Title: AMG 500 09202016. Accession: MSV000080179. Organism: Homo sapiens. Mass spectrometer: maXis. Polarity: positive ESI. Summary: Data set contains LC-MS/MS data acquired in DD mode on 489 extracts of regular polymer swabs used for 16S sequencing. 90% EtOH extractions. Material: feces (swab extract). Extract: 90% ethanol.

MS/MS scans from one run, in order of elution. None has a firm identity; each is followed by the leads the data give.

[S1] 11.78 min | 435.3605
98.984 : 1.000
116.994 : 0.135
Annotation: [M+H]+ of C24H51O4P; a weak lead is Tris(2-ethylhexyl)phosphate, CCCCC(CC)COP(=O)(OCC(CC)CCCC)OCC(CC)CCCC or something close to it. This scan alone may not settle the call. (p = 0.52).
Annotated peaks: 98.984 = H4O4P+
Structure candidates for C24H51O4P [M+H]+, most likely first: 0.32 Tris(2-ethylhexyl)phosphate, CCCCC(CC)COP(=O)(OCC(CC)CCCC)OCC(CC)CCCC; 0.04 didodecyl hydrogen phosphate, CCCCCCCCCCCCOP(=O)(O)OCCCCCCCCCCCC; 0.03 trioctyl phosphate, CCCCCCCCOP(=O)(OCCCCCCCC)OCCCCCCCC; 0.61 not listed

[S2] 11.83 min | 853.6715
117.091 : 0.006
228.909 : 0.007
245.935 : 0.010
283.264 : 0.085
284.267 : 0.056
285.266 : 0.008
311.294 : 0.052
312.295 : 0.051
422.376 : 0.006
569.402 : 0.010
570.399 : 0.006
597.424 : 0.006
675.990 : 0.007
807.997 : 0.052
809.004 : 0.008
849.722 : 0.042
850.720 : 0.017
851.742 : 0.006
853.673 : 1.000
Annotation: Ion formula C48H94NaO10+; adduct and structure open. This ion alone may not settle the call.

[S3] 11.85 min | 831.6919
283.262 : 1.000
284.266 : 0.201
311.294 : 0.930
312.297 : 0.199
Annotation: Ion formula probably C48H95O10+. This ion alone may not settle the call. (p = 0.81).
Annotated peaks: 311.294 = C20H39O2+; 283.262 = C18H35O2+

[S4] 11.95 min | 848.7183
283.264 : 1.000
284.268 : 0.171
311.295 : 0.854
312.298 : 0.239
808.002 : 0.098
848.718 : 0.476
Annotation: [M+NH4]+ of C48H94O10; a weak lead is CCCCCCCCCCCCCCCCCC(=O)OCCOCCOCCOCCOCCOCCOCCOC(=O)CCCCCCCCCCCCCCC or something close to it. (p = 0.53).
Annotated peaks: 848.718 = precursor; 311.295 = C20H39O2+; 283.264 = C18H35O2+
Structure candidates for C48H94O10 [M+NH4]+, most likely first: 0.44 CCCCCCCCCCCCCCCCCC(=O)OCCOCCOCCOCCOCCOCCOCCOC(=O)CCCCCCCCCCCCCCC; 0.56 not listed

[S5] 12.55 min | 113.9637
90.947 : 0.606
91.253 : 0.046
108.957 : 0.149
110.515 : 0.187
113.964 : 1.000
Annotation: Probably not a sample metabolite as such: iron adduct ion, FeC2H4NO+. This scan alone may not settle the call. (p = 0.92)

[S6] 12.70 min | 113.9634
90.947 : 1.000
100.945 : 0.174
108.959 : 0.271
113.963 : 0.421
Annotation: Probably not a sample metabolite as such: iron adduct ion, FeC2H4NO+. (p = 0.96)

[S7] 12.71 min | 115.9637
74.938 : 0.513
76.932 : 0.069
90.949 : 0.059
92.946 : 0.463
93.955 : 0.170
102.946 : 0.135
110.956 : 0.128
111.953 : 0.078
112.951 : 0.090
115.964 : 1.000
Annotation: Likely inorganic or metal-containing ion. (p = 0.80)

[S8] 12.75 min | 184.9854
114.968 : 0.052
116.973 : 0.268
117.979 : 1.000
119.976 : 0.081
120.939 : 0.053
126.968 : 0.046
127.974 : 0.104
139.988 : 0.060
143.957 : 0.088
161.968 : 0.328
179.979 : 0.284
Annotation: Likely inorganic or metal-containing ion. (p = 0.80)

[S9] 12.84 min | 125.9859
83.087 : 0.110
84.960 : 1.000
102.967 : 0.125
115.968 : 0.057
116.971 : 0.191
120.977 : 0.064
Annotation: Likely inorganic or metal-containing ion. (p = 0.80)

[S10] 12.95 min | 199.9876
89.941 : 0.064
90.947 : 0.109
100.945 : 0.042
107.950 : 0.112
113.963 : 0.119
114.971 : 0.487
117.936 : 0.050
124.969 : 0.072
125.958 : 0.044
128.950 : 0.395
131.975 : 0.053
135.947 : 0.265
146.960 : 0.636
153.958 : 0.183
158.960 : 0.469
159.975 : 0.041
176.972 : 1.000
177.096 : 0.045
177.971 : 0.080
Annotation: Likely inorganic or metal-containing ion. (p = 0.80)

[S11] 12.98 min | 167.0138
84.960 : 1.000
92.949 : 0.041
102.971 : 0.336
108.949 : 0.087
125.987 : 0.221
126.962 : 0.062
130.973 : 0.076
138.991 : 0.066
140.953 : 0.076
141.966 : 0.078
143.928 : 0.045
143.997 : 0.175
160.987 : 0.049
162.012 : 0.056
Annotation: Likely inorganic or metal-containing ion. (p = 0.80)

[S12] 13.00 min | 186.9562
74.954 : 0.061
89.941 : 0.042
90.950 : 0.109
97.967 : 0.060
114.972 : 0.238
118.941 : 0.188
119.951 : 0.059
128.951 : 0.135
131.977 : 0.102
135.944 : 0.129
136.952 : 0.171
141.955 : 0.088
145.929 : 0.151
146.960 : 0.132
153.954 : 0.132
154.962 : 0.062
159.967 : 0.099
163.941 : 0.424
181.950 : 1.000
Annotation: Likely inorganic or metal-containing ion. (p = 0.80)

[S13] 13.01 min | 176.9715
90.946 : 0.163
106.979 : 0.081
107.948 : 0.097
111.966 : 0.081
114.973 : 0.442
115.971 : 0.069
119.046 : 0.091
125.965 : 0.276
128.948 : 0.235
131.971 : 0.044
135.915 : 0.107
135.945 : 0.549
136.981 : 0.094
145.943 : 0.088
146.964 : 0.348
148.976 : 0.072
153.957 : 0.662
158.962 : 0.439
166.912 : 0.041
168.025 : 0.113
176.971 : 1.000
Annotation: Likely inorganic or metal-containing ion. (p = 0.80)

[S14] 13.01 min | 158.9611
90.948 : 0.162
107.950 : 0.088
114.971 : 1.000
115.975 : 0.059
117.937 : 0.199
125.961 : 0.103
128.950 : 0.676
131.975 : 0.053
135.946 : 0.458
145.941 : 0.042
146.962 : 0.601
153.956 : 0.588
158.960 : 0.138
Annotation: Likely inorganic or metal-containing ion. (p = 0.80)

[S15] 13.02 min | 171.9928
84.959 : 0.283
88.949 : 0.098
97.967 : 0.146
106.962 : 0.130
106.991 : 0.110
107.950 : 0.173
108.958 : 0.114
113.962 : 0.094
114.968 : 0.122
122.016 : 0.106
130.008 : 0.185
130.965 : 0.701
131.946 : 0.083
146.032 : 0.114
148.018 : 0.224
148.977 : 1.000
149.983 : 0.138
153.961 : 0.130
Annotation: Likely inorganic or metal-containing ion. This scan alone may not settle the call. (p = 0.78)
